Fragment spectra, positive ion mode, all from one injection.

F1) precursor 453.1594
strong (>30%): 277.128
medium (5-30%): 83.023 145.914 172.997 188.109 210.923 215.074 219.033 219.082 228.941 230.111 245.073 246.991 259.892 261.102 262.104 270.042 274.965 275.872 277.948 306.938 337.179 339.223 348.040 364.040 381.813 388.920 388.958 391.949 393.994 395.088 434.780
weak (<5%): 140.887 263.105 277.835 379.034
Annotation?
Ion C19H25N4O9+, likely [M+H]+ of C19H24N4O9; structure open. Class: Organooxygen compounds. This scan alone may not settle the call. Confidence 0.85. RT = 33 s.
Assigned peaks: 83.023 C3H3N2O+ | 219.082 C16H11O+ | 262.104 C9H16N3O6+

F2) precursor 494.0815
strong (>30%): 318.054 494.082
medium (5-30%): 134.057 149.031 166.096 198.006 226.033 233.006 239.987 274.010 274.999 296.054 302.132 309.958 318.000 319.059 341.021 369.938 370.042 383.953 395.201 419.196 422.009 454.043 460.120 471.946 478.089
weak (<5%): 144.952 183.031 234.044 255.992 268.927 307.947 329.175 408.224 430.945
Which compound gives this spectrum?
Ion C18H21N3NaO10S+, likely [M+Na]+ of C18H21N3O10S; structure open. Another ion of the same compound would help confirm this. Confidence 0.87. RT = 157 s.
Assigned peaks: 149.031 C5H6N2NaO2+ | 183.031 C5H11O5S+ | 198.006 C4H8NO6S+ | 494.082 precursor

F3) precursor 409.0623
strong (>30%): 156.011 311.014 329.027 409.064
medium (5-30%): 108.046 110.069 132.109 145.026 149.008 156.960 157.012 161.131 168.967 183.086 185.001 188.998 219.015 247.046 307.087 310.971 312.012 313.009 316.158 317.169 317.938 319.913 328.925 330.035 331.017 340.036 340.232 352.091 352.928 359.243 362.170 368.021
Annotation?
[M+H]+ of C16H16N4O5S2, probably N-(4-Aminobenzenesulfonyl) Sulfamethoxazole, Cc1cc(NS(=O)(=O)c2ccc(NS(=O)(=O)c3ccc(N)cc3)cc2)no1. Confidence 0.73. RT = 220 s.
Assigned peaks: 156.011 C6H6NO2S+ | 183.086 C7H11N4O2+ | 185.001 C6H5N2O3S+ | 188.998 C5H5N2O4S+ | 307.087 C13H15N4O3S+ | 312.012 C11H10N3O4S2+ | 329.027 C12H13N2O5S2+ | 330.035 C15H12N3O2S2+ | 331.017 C10H11N4O5S2+ | 340.036 C16H10N3O4S+ | 409.064 precursor
Structure candidates for C16H16N4O5S2 [M+H]+, most likely first: 73% N-(4-Aminobenzenesulfonyl) Sulfamethoxazole, Cc1cc(NS(=O)(=O)c2ccc(NS(=O)(=O)c3ccc(N)cc3)cc2)no1 | 27% none of these

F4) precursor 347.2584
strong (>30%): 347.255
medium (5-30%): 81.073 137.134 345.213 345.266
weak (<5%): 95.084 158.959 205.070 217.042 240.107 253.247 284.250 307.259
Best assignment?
Tentative composition C22H35O3+. This scan alone may not settle the call. RT = 443 s

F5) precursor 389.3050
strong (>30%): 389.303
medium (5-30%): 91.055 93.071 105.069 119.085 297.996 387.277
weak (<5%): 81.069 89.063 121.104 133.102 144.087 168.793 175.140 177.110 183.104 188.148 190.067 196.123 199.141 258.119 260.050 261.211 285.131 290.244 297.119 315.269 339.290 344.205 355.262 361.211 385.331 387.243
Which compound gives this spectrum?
Fragments with one fitting formula: 133.102 C10H13+, 93.071 C7H9+, 91.055 C7H7+. Often a marker: 91.055 (benzyl or tropylium); isomers are possible. Ranked ion formulas (unconfirmed): C25H41O3+ (score 0.35, explains 44%). RT = 427 s

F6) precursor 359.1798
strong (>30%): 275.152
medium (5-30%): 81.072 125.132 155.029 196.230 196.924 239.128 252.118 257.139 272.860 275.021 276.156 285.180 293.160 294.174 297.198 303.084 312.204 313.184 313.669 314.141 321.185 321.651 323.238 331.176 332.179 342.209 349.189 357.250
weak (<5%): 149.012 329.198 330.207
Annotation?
Fragments with one fitting formula: 125.132 C9H17+. Ranked ion formulas (unconfirmed): C16H27N2O7+ (score 0.10, explains 53%). RT = 339 s

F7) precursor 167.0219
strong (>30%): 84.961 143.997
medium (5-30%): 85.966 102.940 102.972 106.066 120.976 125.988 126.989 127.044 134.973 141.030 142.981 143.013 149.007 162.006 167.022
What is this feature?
Reads as inorganic or metal-containing ion. Confidence 0.80. RT = 80 s

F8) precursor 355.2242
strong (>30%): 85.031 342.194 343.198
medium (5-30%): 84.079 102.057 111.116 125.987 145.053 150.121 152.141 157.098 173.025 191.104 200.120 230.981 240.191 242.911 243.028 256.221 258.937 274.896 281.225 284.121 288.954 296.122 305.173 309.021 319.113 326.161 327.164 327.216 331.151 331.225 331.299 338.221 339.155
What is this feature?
Precursor loses C2H2O3 to 281.225. Fragments with one fitting formula: 111.116 C8H15+. RT = 299 s

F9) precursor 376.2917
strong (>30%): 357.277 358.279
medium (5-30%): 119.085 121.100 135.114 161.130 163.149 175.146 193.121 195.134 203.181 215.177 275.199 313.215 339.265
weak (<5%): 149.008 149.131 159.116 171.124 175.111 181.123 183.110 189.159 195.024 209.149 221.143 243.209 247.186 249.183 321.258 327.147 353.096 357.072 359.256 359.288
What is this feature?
The ion is C24H39O3+. The selected precursor is its M+1 isotope peak. Confidence 0.95. RT = 312 s

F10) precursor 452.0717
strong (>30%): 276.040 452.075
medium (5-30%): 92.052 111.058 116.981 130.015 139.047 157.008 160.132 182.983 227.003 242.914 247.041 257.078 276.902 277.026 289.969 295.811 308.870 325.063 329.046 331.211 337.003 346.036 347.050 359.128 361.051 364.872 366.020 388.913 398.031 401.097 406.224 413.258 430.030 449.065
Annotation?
Tentatively Cc1cc(N(C2OC(C(=O)O)C(O)C(O)C2O)S(=O)(=O)c2ccc(N)cc2)no1 (C16H19N3O9S, [M+Na]+). Another ion of the same compound would help confirm this. Confidence 0.66. RT = 129 s.
Assigned peaks: 92.052 C3H10NS+ | 130.015 C4H4NO4+ | 139.047 C4H8N2NaO2+ | 182.983 C4H4N2NaO3S+ | 337.003 C14H9O8S+ | 452.075 precursor

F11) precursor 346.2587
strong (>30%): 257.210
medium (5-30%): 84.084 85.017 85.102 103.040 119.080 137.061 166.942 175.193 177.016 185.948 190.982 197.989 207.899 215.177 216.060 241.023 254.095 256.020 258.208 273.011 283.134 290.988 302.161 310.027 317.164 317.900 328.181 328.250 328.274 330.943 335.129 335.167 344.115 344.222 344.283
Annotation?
Fragments with one fitting formula: 85.102 C6H13+. Ranked ion formulas (unconfirmed): C18H36NO5+ (score 0.14, explains 18%). RT = 289 s

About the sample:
Sample origin: Homo sapiens
Mass spectrometer: impact
Clinical group: healthy
Material: feces
Method: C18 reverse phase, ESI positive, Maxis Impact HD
Extract: ethanol-water (9:1)
Time: day 6
Project: Malawi Legume Study
Accession: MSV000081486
